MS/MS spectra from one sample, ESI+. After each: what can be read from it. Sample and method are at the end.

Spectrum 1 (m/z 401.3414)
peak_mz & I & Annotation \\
55.0547 & 13 & C4H7+ \\
69.0701 & 13 & C5H9+ \\
81.0699 & 33 & C6H9+ \\
93.0700 & 15 & C7H9+ \\
95.0856 & 27 & C7H11+ \\
107.0856 & 16 & C8H11+ \\
109.1013 & 12 & C8H13+ \\
365.3195 & 13 & C27H41+ (2 H2O lost) \\
383.3306 & 22 & C27H43O+ (H2O lost) \\
401.3413 & 100 & C27H45O2+ precursor \\
Annotation: Likely 7-Oxocholesterol, CC(C)CCCC(C)C1CCC2C3C(=O)C=C4CC(O)CCC4(C)C3CCC12C or a close isomer (C27H44O2, [M+H]+). Observed at 0.2 min.
Chance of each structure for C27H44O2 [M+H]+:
  7-Oxocholesterol, CC(C)CCCC(C)C1CCC2C3C(=O)C=C4CC(O)CCC4(C)C3CCC12C, p=34%
  CC(C)CCCC(C)C1CCC2C3C(=O)C4OC45CCCCC5(C)C3CCC12C, p=6%
  CC(C)CCCC(C)C1CCC2C3C(C=O)=C4CC(O)CCC4(C)C3CCC12C, p=4%
  CC(C)CCCC(C)C1CCC2C3C(=O)C=C4CCCC(O)C4(C)C3CCC12C, p=4%
  CC(C)CCCC(C)C1CCC2C3=C(CCC21C)C1(C)CCC(O)CC1C(=O)C3 (in silico), p=3%
  none of these, p=49%

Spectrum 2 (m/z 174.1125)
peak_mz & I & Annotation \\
72.0808 & 19 & C4H10N+ (C4H6O3 lost) \\
84.0444 & 28 & C4H6NO+ (C4H10O2 lost) \\
86.0965 & 85 & C5H12N+ (C3H4O3 lost) \\
91.0542 & 25 & C7H7+ (CH9NO3 lost) \\
118.0654 & 15 &  \\
128.0705 & 16 & C6H10NO2+ (C2H6O lost) \\
128.1069 & 41 & C7H14NO+ (CH2O2 lost) \\
130.0653 & 13 &  \\
132.0811 & 12 &  \\
146.0602 & 100 &  \\
Annotation: Likely formula C8H15NO3 ([M+H]+, ion C8H16NO3+). Likely class: Carboxylic acids and derivatives. Observed at 0.2 min.
Chance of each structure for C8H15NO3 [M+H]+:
  N-acetyl-l-leucine, CC(=O)NC(CC(C)C)C(=O)O, p=37%
  N-Acetyl-allo-isoleucine, CCC(C)C(NC(C)=O)C(=O)O, p=7%
  N-acetyl-d-norleucine, CCCCC(NC(C)=O)C(=O)O, p=4%
  none of these, p=52%

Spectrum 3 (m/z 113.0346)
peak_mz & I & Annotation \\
53.0026 & 3 & C3HO+ (CH4N2O lost) \\
67.0292 & 2 &  \\
67.0544 & 3 &  \\
68.0132 & 2 &  \\
68.0496 & 2 &  \\
69.0336 & 58 &  \\
70.0288 & 60 & C3H4NO+ (HNCO lost) \\
95.0241 & 5 & C4H3N2O+ (H2O lost) \\
96.0080 & 40 & C4H2NO2+ (NH3 lost) \\
113.0346 & 100 & C4H5N2O2+ precursor \\
Annotation: Tentatively Uracil, O=c1cc[nH]c(=O)[nH]1 or a related isomer (C4H4N2O2, [M+H]+). Observed at 0.2 min.
Chance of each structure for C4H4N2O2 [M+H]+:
  Uracil, O=c1cc[nH]c(=O)[nH]1, p=40%
  none of these, p=60%

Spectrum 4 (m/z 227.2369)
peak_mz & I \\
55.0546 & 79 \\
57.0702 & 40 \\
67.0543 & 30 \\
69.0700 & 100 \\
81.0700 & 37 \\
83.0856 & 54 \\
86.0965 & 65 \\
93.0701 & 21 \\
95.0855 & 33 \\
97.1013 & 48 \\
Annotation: Fragments with one fitting formula: 97.1013 C7H13+, 83.0856 C6H11+, 69.0700 C5H9+, 57.0702 C4H9+, 55.0546 C4H7+. Observed at 0.2 min.

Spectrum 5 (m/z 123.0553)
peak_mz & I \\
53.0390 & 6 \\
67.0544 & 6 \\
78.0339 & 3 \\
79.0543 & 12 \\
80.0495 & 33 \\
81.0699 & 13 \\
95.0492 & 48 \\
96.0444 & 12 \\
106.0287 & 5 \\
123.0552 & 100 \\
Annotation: Ion formula C6H7N2O+; adduct and structure open. Observed at 0.2 min.

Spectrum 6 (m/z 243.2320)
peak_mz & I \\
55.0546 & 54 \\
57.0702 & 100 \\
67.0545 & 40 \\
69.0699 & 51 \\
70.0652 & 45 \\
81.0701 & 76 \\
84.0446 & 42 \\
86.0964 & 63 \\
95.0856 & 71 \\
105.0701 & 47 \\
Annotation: Fragments with one fitting formula: 69.0699 C5H9+, 57.0702 C4H9+, 55.0546 C4H7+. Observed at 0.2 min.

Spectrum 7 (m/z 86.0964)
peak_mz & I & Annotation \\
53.0025 & 7 &  \\
56.0498 & 5 & C3H6N+ (C2H6 lost) \\
57.0576 & 9 &  \\
58.0654 & 16 & C3H8N+ (C2H4 lost) \\
68.0496 & 6 &  \\
69.0336 & 49 &  \\
69.0700 & 41 & C5H9+ (NH3 lost) \\
86.0964 & 100 & C5H12N+ precursor \\
Annotation: Likely formula C5H11N ([M+H]+, ion C5H12N+). Observed at 0.2 min.
Chance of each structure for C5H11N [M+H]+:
  pentan-2-imine, CCCC(C)=N, p=5%
  Piperidine, C1CCNCC1, p=5%
  none of these, p=90%

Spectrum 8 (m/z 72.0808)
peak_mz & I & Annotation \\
53.0390 & 4 &  \\
55.0182 & 9 &  \\
55.0546 & 93 & C4H7+ (NH3 lost) \\
56.0498 & 7 & C3H6N+ (CH4 lost) \\
57.0576 & 30 &  \\
60.9579 & 2 &  \\
70.0652 & 2 &  \\
72.0808 & 100 & C4H10N+ precursor \\
Annotation: Ion formula C4H10N+; adduct and structure open. Observed at 0.2 min.

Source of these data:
Species: Mus musculus
Instrument: Q Exactive
Sample: distance from anus: 15 cm; method: C8 reverse phase, positive mode, Q Exactive ddMS2; treatment: Trypanosoma cruzi infection; time: 89 days post infection; health: Chagas disease; material: small intestine tissue; setting: ileum
Project: Mice GIMap Small-Intestine Positive
